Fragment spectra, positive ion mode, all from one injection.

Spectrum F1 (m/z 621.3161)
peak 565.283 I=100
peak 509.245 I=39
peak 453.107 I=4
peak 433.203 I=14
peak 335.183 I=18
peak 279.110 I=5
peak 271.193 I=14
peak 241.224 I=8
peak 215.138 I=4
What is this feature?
Ion formula C33H51O7P2+; adduct and structure open. This scan alone may not settle the call. Retention time: 24.9 min.

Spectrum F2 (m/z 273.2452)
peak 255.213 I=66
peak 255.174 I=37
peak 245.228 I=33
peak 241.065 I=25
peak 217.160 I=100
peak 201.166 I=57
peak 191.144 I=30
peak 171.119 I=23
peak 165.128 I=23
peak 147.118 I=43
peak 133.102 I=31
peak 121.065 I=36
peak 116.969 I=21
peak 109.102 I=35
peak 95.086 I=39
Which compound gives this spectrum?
Unassigned. Retention time: 25.0 min.

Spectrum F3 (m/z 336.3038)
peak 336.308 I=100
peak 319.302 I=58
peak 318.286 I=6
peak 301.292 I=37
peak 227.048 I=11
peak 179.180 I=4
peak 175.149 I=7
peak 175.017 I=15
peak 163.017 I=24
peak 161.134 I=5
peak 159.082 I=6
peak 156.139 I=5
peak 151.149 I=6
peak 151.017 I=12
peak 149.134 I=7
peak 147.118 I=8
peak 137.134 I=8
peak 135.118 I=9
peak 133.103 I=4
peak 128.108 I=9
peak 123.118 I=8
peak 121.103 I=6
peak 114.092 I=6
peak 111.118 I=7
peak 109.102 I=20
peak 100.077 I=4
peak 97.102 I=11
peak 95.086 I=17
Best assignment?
Small ions: 161.134 C12H17+, 156.139 C9H18NO+, 149.134 C11H17+, 147.118 C11H15+, 137.134 C10H17+, 135.118 C10H15+, 128.108 C7H14NO+, 123.118 C9H15+, 121.103 C9H13+, 114.092 C6H12NO+, 111.118 C8H15+, 109.102 C8H13+, 100.077 C5H10NO+, 97.102 C7H13+, 95.086 C7H11+. Retention time: 25.0 min.

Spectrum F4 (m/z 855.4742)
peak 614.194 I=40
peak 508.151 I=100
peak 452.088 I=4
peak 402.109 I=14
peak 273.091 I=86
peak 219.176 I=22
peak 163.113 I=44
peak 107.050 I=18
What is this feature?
Small ions: 163.113 C11H15O+, 107.050 C7H7O+. Retention time: 25.2 min.

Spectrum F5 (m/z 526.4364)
peak 470.125 I=13
peak 469.120 I=5
peak 340.307 I=17
peak 339.304 I=52
peak 327.204 I=20 (C14H31O8+ (C13H29N lost))
peak 283.178 I=5 (C12H27O7+)
peak 239.151 I=4 (C10H23O6+)
peak 239.049 I=4
peak 177.114 I=25
peak 171.159 I=7
peak 170.155 I=53 (C10H20NO+)
peak 133.087 I=100
What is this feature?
Best ion formula, uncertain: C27H60NO8+. The call may need more than this one scan. Retention time: 25.2 min.

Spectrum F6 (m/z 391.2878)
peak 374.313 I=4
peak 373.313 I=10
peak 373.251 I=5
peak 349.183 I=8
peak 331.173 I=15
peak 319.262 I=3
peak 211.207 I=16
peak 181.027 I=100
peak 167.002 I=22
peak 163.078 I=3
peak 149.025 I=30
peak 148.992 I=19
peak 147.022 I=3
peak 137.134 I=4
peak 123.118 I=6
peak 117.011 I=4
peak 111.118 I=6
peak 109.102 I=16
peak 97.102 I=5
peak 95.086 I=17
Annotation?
Best ion formula, uncertain: C24H39O4+. Retention time: 25.4 min.

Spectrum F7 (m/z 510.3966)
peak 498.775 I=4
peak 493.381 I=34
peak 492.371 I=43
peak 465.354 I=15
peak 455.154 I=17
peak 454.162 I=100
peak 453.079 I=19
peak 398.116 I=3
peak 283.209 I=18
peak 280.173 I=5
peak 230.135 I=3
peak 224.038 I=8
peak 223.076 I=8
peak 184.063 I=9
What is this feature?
Ion formula C26H57NO6P+; adduct and structure open. This scan alone may not settle the call. Retention time: 25.5 min.

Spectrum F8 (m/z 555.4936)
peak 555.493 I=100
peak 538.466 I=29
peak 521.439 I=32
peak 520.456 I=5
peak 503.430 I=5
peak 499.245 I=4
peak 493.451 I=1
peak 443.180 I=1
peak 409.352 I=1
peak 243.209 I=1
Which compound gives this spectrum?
Precursor loses NH3 to 538.466, H2O + NH3 to 520.456. Tentative formulas, best first: C36H63N2O2+ (33% of fragment height). If right, neutral C36H62N2O2, [M+H]+. If C36H63N2O2+: assigned ions: 538.466 C36H60NO2+, 520.456 C36H58NO+, 243.209 C13H27N2O2+. Retention time: 25.7 min.

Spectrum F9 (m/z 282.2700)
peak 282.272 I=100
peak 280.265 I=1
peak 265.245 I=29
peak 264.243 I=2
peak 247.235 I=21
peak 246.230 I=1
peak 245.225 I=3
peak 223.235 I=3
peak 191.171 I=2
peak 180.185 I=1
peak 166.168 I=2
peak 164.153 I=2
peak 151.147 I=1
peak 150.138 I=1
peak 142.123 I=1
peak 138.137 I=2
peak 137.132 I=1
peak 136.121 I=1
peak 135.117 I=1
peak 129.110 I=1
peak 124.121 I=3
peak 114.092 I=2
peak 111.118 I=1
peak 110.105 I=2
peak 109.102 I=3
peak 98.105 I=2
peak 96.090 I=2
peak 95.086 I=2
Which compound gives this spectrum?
Unassigned. Retention time: 25.8 min.

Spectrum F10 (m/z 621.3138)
peak 621.315 I=96 (C33H51O7P2+ precursor)
peak 565.288 I=100 (C30H47O6P2+ (C3H4O lost))
peak 564.657 I=4
peak 509.181 I=43
peak 453.107 I=6
peak 433.137 I=36 (C22H27O5P2+ (C11H24O2 lost))
peak 377.194 I=7
peak 342.232 I=3
peak 335.134 I=18
peak 279.061 I=7
peak 271.163 I=16
peak 241.147 I=9
peak 215.189 I=5
Annotation?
Likely formula C33H50O7P2 ([M+H]+, ion C33H51O7P2+). Likely class: Benzene and substituted derivatives. This scan alone may not settle the call. Retention time: 25.9 min.
Ranked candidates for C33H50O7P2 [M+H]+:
- CC(C)(C)c1ccc(OP2OCC3(CO2)COP(=O)(Oc2ccc(C(C)(C)C)cc2C(C)(C)C)OC3)c(C(C)(C)C)c1 (0.29)
- CC(C)(C)c1ccc(OP2(=O)OCC3(CO2)COP(=O)(c2ccc(C(C)(C)C)cc2C(C)(C)C)OC3)c(C(C)(C)C)c1 (in silico) (0.03)
- something else (0.68)

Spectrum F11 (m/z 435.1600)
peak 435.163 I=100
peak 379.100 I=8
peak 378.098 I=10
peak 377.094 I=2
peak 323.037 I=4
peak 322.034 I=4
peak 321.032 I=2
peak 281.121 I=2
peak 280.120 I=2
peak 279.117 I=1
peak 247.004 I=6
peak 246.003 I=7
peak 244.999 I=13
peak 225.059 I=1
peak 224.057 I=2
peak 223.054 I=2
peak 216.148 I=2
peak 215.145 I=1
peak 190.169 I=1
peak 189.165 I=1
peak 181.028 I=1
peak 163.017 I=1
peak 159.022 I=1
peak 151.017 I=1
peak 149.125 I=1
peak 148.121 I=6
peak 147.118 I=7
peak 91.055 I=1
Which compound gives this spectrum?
Small ions: 147.118 C11H15+, 91.055 C7H7+. Retention time: 26.0 min.

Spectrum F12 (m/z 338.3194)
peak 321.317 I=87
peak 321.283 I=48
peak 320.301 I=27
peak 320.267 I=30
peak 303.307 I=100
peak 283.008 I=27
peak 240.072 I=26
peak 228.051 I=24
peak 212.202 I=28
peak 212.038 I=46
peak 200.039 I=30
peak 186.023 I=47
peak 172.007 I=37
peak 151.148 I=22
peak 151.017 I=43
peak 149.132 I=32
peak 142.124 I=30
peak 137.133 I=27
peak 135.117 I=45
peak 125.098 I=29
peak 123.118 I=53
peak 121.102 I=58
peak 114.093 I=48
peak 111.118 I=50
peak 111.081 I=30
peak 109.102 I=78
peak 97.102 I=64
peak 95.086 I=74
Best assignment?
Small ions: 142.124 C8H16NO+, 137.133 C10H17+, 135.117 C10H15+, 123.118 C9H15+, 121.102 C9H13+, 114.093 C6H12NO+, 111.118 C8H15+, 111.081 C7H11O+, 109.102 C8H13+, 97.102 C7H13+, 95.086 C7H11+. Retention time: 26.6 min.

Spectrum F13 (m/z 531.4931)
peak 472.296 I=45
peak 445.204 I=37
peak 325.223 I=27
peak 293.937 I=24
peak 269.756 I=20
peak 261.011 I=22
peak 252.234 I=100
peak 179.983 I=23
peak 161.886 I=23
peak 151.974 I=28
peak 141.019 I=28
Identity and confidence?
Best ion formula, uncertain: C34H63N2O2+. Retention time: 26.9 min.

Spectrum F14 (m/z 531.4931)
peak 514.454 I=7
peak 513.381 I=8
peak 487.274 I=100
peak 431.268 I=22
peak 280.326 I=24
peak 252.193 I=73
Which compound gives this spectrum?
Best ion formula, uncertain: C34H63N2O2+. This scan alone may not settle the call. Much of the strong signal is not assigned to this ion. Retention time: 26.9 min.

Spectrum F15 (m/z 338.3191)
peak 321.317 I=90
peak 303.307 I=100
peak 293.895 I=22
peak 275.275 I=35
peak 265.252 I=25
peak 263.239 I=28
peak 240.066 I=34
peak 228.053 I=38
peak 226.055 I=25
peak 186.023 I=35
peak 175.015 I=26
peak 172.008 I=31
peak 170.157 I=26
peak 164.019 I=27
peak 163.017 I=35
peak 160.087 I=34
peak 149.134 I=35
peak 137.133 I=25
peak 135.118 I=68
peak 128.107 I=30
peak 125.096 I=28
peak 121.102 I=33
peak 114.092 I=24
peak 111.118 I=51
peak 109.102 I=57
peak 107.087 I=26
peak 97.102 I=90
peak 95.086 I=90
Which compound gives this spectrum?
Small ions: 149.134 C11H17+, 137.133 C10H17+, 135.118 C10H15+, 121.102 C9H13+, 114.092 C6H12NO+, 111.118 C8H15+, 109.102 C8H13+, 107.087 C8H11+, 97.102 C7H13+, 95.086 C7H11+. Retention time: 27.6 min.

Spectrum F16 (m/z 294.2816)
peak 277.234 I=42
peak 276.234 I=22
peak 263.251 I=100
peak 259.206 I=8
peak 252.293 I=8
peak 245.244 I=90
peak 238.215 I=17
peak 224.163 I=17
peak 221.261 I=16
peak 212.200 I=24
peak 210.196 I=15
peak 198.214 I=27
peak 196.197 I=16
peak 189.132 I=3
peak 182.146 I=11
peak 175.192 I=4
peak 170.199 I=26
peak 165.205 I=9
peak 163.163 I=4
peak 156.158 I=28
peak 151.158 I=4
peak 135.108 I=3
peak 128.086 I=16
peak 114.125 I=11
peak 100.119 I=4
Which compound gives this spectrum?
Ion formula C19H36NO+; adduct and structure open. This scan alone may not settle the call. Much of the strong signal is not assigned to this ion. Retention time: 27.7 min.

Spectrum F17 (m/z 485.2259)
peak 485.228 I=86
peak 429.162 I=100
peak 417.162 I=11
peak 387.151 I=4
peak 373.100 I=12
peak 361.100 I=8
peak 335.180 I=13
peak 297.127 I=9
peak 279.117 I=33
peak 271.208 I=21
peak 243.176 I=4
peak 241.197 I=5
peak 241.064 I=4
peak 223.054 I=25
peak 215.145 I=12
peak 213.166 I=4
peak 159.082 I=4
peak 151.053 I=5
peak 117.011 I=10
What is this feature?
Precursor loses C4H8 to 429.162, C5H8 to 417.162. Tentative formulas, best first: C24H39O6P2+ (100% of fragment height). Retention time: 27.9 min.

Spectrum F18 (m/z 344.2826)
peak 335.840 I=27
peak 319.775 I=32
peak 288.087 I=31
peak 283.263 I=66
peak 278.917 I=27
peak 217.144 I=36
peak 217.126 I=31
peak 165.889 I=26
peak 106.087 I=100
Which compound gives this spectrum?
Best ion formula, uncertain: C19H38NO4+. Retention time: 28.2 min.

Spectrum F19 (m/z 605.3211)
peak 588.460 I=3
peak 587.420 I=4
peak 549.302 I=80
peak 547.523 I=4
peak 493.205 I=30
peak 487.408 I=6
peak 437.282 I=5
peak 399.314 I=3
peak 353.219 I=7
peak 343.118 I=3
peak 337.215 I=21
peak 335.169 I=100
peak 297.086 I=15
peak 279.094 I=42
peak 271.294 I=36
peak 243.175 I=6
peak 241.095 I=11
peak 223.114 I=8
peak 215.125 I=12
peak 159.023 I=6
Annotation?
Ion formula C33H51O6P2+; adduct and structure open. This scan alone may not settle the call. Retention time: 28.2 min.

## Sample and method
Species: Mus musculus
MS platform: LTQ Orbitrap Velos
Study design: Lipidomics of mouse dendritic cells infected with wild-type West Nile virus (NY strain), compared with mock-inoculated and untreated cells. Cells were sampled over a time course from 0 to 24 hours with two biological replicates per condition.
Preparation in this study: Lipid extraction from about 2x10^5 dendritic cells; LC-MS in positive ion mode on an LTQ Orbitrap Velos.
Material: dendritic cells
Method: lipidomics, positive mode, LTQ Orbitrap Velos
Treatment: West Nile virus wild type (WNV-NY)
Time: 24 h
Data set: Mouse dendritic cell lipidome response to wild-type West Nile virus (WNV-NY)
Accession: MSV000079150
